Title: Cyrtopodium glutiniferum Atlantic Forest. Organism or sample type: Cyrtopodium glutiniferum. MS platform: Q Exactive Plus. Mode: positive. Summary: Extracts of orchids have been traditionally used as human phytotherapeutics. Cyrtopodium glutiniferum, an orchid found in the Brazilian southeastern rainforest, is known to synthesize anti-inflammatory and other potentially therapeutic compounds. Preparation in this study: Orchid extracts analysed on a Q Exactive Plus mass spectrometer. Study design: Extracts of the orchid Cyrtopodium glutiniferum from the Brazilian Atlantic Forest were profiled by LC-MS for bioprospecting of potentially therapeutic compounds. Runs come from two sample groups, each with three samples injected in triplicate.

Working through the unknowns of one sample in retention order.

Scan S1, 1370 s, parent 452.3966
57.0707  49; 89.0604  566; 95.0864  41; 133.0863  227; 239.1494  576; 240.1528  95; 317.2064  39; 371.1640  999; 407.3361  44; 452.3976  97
The ion is C24H54NO6+. Likely class: Organooxygen compounds. Confidence 0.93.
Assigned peaks: 57.0707: C4H9+ | 95.0864: C7H11+ | 239.1494: C10H23O6+ | 452.3976: precursor

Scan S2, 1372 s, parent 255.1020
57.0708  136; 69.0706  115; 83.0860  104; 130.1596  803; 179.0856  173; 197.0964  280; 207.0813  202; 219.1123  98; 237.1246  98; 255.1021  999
Small ions: 83.0860 C6H11+, 69.0706 C5H9+. No confident formula. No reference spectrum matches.

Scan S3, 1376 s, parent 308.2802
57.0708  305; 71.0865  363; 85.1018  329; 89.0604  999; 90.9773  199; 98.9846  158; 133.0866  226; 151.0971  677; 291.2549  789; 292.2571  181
Tentatively 2-[2-(2-decoxyethoxy)ethoxy]ethanol, CCCCCCCCCCOCCOCCOCCO or a related isomer (C16H34O4, [M+NH4]+). Likely class: Organooxygen compounds. Confidence 0.50.
Assigned peaks: 57.0708: C4H9+ | 71.0865: C5H11+ | 85.1018: C6H13+ | 151.0971: C6H15O4+ | 291.2549: C16H35O4+ (loss of NH3)
Possible structures for C16H34O4 [M+NH4]+ (probability): 2-[2-(2-decoxyethoxy)ethoxy]ethanol, CCCCCCCCCCOCCOCCOCCO 0.38 | 2-[2-[2-(7-methylnonoxy)ethoxy]ethoxy]ethanol, CCC(C)CCCCCCOCCOCCOCCO 0.04 | 2-[2-[2-(8-methylnonoxy)ethoxy]ethoxy]ethanol, CC(C)CCCCCCCOCCOCCOCCO 0.04 | 2-[2-[2-(3-methylnonoxy)ethoxy]ethoxy]ethanol, CCCCCCC(C)CCOCCOCCOCCO 0.03 | none of these 0.51

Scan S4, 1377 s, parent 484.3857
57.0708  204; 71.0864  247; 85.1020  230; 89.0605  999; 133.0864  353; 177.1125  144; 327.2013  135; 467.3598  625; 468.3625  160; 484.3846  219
Tentatively CCCCCCCCCCOCCOCCOCCOCCOCCOCCOCCO or a related isomer (C24H50O8, [M+NH4]+). Likely class: Organooxygen compounds. Confidence 0.66.
Assigned peaks: 57.0708: C4H9+ | 71.0864: C5H11+ | 85.1020: C6H13+ | 89.0605: C4H9O2+ | 133.0864: C6H13O3+ | 177.1125: C8H17O4+ | 467.3598: C24H51O8+ (loss of NH3) | 484.3846: precursor
Possible structures for C24H50O8 [M+NH4]+ (probability): CCCCCCCCCCOCCOCCOCCOCCOCCOCCOCCO 0.66 | none of these 0.34

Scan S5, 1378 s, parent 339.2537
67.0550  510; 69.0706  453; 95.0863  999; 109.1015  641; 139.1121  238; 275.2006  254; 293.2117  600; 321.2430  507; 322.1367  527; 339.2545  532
Likely formula C20H34O4 ([M+H]+, ion C20H35O4+). Confidence 0.73.
Assigned peaks: 67.0550: C5H7+ | 69.0706: C5H9+ | 95.0863: C7H11+ | 109.1015: C8H13+ | 139.1121: C9H15O+ | 339.2545: precursor

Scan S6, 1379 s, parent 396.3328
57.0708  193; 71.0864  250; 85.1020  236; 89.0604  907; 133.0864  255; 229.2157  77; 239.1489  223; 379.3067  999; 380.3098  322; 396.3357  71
Tentatively 2-[2-[2-[2-(2-decoxyethoxy)ethoxy]ethoxy]ethoxy]ethanol, CCCCCCCCCCOCCOCCOCCOCCOCCO or a related isomer (C20H42O6, [M+NH4]+). Likely class: Organooxygen compounds. Confidence 0.50.
Assigned peaks: 57.0708: C4H9+ | 71.0864: C5H11+ | 85.1020: C6H13+ | 89.0604: C4H9O2+ | 133.0864: C6H13O3+ | 379.3067: C20H43O6+ (loss of NH3) | 396.3357: precursor
Possible structures for C20H42O6 [M+NH4]+ (probability): 2-[2-[2-[2-(2-decoxyethoxy)ethoxy]ethoxy]ethoxy]ethanol, CCCCCCCCCCOCCOCCOCCOCCOCCO 0.35 | CC(C)CCCCCCCOCCOCCOCCOCCOCCO 0.11 | CCCCCCC(C)CCOCCOCCOCCOCCOCCO 0.05 | CCCCC(C)CCCCOCCOCCOCCOCCOCCO 0.05 | CCCCCCCC(C)COCCOCCOCCOCCOCCO 0.05 | none of these 0.39

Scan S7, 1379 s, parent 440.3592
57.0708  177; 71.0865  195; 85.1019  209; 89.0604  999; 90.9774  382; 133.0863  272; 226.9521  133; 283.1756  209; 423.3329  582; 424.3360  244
Tentatively CCCCCCCCCCOCCOCCOCCOCCOCCOCCO or a related isomer (C22H46O7, [M+NH4]+). Likely class: Organooxygen compounds. Confidence 0.61.
Assigned peaks: 57.0708: C4H9+ | 71.0865: C5H11+ | 85.1019: C6H13+ | 89.0604: C4H9O2+ | 133.0863: C6H13O3+ | 423.3329: C22H47O7+ (loss of NH3)
Possible structures for C22H46O7 [M+NH4]+ (probability): CCCCCCCCCCOCCOCCOCCOCCOCCOCCO 0.61 | CC(C)CCCCCCCOCCOCCOCCOCCOCCOCCO 0.06 | none of these 0.33

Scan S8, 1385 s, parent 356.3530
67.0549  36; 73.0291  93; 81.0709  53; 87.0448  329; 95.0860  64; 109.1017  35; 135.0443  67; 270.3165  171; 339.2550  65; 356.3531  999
Likely formula C22H45NO2 ([M+H]+, ion C22H46NO2+). Confidence 0.78.
Assigned peaks: 67.0549: C5H7+ | 73.0291: C3H5O2+ | 81.0709: C6H9+ | 87.0448: C4H7O2+ | 95.0860: C7H11+ | 109.1017: C8H13+ | 270.3165: C18H40N+ (loss of C4H6O2) | 356.3531: precursor

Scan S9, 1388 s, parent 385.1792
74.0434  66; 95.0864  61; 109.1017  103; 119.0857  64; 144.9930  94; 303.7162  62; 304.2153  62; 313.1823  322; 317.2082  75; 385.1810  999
Small ions: 119.0857 C9H11+, 109.1017 C8H13+, 95.0864 C7H11+. No confident formula. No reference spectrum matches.

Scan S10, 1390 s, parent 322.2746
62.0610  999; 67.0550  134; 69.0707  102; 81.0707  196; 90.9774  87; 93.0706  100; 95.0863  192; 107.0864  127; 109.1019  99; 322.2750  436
Tentatively the lipid NAE 18:3 (C20H35NO2, [M+H]+). Confidence 0.96.
Assigned peaks: 62.0610: C2H8NO+ | 67.0550: C5H7+ | 69.0707: C5H9+ | 81.0707: C6H9+ | 93.0706: C7H9+ | 95.0863: C7H11+ | 107.0864: C8H11+ | 109.1019: C8H13+ | 322.2750: precursor

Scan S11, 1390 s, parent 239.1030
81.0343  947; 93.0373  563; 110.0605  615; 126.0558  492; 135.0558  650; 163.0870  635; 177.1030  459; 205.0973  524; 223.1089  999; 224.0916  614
The ion is C11H15N2O4+. Confidence 0.99.
Assigned peaks: 81.0343: C5H5O+ | 110.0605: C6H8NO+ | 126.0558: C6H8NO2+ | 135.0558: C7H7N2O+ | 163.0870: C9H11N2O+ (loss of C2H4O3) | 177.1030: C10H13N2O+ (loss of CH2O3)

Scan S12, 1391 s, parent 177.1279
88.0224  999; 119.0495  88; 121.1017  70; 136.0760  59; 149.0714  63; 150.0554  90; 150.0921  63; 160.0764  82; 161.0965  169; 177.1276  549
Ion formula probably C12H17O+.

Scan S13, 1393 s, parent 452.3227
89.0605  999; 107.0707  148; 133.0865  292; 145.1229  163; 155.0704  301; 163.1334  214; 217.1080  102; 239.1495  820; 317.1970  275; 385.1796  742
Ion formula probably C22H46NO8+. Confidence 0.81.
Assigned peaks: 89.0605: C4H9O2+ | 107.0707: C4H11O3+ | 133.0865: C6H13O3+ | 145.1229: C8H17O2+ | 155.0704: C8H11O3+ | 163.1334: C8H19O3+ | 217.1080: C10H17O5+ | 239.1495: C10H23O6+

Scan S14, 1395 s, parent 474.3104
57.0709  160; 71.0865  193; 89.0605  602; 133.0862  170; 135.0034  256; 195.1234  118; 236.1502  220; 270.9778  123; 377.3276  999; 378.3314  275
Ion formula probably C21H48NO8S+. Likely class: Organic sulfuric acids and derivatives. Confidence 0.84.
Assigned peaks: 57.0709: C4H9+ | 71.0865: C5H11+ | 89.0605: C4H9O2+ | 133.0862: C6H13O3+ | 195.1234: C8H19O5+ | 236.1502: C10H22NO5+ | 377.3276: C21H45O5+ (loss of H3NO3S)

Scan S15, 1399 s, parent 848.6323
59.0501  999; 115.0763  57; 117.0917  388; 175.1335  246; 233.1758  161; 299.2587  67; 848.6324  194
Likely CC(O)COC(C)COC(C)COC(C)COC(C)COC(C)COC(C)COC(C)COC(C)COC(C)COC(C)COC(C)COC(C)COC(C)CO (C42H86O15, [M+NH4]+). Likely class: Organooxygen compounds. Confidence 0.79.
Assigned peaks: 59.0501: C3H7O+ | 115.0763: C6H11O2+ | 117.0917: C6H13O2+ | 175.1335: C9H19O3+ | 233.1758: C12H25O4+ | 299.2587: C18H35O3+ | 848.6324: precursor
Possible structures for C42H86O15 [M+NH4]+ (probability): CC(O)COC(C)COC(C)COC(C)COC(C)COC(C)COC(C)COC(C)COC(C)COC(C)COC(C)COC(C)COC(C)COC(C)CO 0.79 | none of these 0.21
